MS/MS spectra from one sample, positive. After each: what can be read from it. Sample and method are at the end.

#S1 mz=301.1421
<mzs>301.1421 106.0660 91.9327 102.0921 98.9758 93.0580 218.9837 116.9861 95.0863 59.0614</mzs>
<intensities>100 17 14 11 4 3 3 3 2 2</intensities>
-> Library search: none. Formula: undetermined. Low-mass fragments fit 106.0660 C7H8N+, 95.0863 C7H11+, 59.0614 C2H7N2+. Eluted at 2.7 min.

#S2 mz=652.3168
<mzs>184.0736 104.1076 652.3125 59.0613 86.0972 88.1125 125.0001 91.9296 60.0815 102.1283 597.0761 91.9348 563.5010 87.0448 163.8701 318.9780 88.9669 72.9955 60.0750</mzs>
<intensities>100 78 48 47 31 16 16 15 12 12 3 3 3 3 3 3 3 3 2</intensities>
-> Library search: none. Formula: undetermined. Low-mass fragments fit 104.1076 C5H14NO+, 102.1283 C6H16N+, 88.1125 C5H14N+, 86.0972 C5H12N+, 60.0815 C3H10N+, 59.0613 C2H7N2+. Eluted at 2.7 min.

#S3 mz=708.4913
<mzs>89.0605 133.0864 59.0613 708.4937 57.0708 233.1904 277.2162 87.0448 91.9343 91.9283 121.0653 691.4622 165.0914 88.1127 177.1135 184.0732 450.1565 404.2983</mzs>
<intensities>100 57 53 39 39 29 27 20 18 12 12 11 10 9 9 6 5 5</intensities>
<label>"C4H9O2+" "C6H13O3+" "" "C36H70NO12+ (precursor)" "C4H9+" "C16H25O+" "C18H29O2+" "C4H7O2+" "" "" "C8H9O+" "C36H67O12+" "C10H13O2+" "" "C8H17O4+" "" "" ""</label>
-> Ion formula probably C36H70NO12+. (p = 0.61). Eluted at 2.7 min.
Ranked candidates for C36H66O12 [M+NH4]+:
- Octoxynol-11, CC(C)(C)CC(C)(C)c1ccc(OCCOCCOCCOCCOCCOCCOCCOCCOCCOCCOCCO)cc1, p=0.44
- CCCCCCCCc1ccc(OCCOCCOCCOCCOCCOCCOCCOCCOCCOCCOCCO)cc1, p=0.04
- not listed, p=0.52

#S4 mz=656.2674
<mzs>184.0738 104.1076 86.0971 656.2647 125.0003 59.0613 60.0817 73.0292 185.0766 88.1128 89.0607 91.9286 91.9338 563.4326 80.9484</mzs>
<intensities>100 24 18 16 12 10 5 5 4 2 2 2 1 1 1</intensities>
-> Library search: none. Formula: undetermined. Low-mass fragments fit 104.1076 C5H14NO+, 86.0971 C5H12N+, 59.0613 C2H7N2+. Eluted at 2.7 min.

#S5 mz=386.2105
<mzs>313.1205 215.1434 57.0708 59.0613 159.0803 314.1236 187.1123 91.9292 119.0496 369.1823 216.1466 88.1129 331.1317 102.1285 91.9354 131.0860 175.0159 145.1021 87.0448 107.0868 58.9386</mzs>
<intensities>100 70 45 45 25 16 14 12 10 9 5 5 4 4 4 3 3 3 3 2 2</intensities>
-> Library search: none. Formula candidates: C21H28N3O4+ (84% of fragment height). Low-mass fragments fit 59.0613 C2H7N2+, 57.0708 C4H9+. Eluted at 2.7 min.

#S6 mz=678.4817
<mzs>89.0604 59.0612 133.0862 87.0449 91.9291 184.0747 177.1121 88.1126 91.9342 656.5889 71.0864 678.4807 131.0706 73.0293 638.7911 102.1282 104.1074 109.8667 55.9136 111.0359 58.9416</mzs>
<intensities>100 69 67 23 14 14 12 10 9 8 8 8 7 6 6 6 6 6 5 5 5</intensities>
<label>"C4H9O2+" "" "C6H13O3+" "C4H7O2+" "" "C9H12O4+•" "C8H17O4+" "" "" "" "C5H11+" "C35H68NO11+ (precursor)" "C6H11O3+" "C3H5O2+" "" "" "" "" "" "" ""</label>
-> Likely formula C35H64O11 ([M+NH4]+, ion C35H68NO11+). A better scan would help confirm this. (p = 0.87). Eluted at 2.7 min.
Ranked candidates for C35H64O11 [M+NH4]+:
- CCCCCCCCCc1ccc(OCCOCCOCCOCCOCCOCCOCCOCCOCCOCCO)cc1, p=0.39
- CCCCCCC(C)(C)c1ccc(OCCOCCOCCOCCOCCOCCOCCOCCOCCOCCO)cc1, p=0.05
- CCCCCCCCCc1ccccc1OCCOCCOCCOCCOCCOCCOCCOCCOCCOCCO, p=0.03
- CC(C)C(C)CC(C)(C)c1ccc(OCCOCCOCCOCCOCCOCCOCCOCCOCCOCCO)cc1, p=0.03
- not listed, p=0.50

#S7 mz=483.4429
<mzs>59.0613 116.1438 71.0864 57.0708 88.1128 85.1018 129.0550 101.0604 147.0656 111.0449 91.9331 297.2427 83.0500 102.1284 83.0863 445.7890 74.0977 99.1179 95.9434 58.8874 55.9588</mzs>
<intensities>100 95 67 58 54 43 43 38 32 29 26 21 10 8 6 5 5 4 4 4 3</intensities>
<label>"" "" "C5H11+" "C4H9+" "" "C6H13+" "C6H9O3+" "C5H9O2+" "C6H11O4+" "C6H7O2+" "" "C18H33O3+" "C5H7O+" "" "C6H11+" "" "" "C7H15+" "" "" ""</label>
-> Likely formula C30H58O4 ([M+H]+, ion C30H59O4+). A better scan would help confirm this. (p = 0.91). Eluted at 2.7 min.
Ranked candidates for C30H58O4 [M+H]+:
- bis(10-methylundecyl) hexanedioate, CC(C)CCCCCCCCCOC(=O)CCCCC(=O)OCCCCCCCCCC(C)C, p=0.21
- didodecyl hexanedioate, CCCCCCCCCCCCOC(=O)CCCCC(=O)OCCCCCCCCCCCC, p=0.08
- bis(2-ethyldecyl) hexanedioate, CCCCCCCCC(CC)COC(=O)CCCCC(=O)OCC(CC)CCCCCCCC, p=0.04
- bis(2-butyloctyl) hexanedioate, CCCCCCC(CCCC)COC(=O)CCCCC(=O)OCC(CCCC)CCCCCC, p=0.04
- not listed, p=0.63

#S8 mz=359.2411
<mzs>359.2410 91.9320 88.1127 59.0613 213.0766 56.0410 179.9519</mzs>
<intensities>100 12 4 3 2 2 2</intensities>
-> Ion formula C17H36NaO6+; adduct and structure open. This ion alone may not settle the call. Eluted at 2.8 min.

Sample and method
Organism or sample type: Homo sapiens
Instrument: Q-Exactive
Preparation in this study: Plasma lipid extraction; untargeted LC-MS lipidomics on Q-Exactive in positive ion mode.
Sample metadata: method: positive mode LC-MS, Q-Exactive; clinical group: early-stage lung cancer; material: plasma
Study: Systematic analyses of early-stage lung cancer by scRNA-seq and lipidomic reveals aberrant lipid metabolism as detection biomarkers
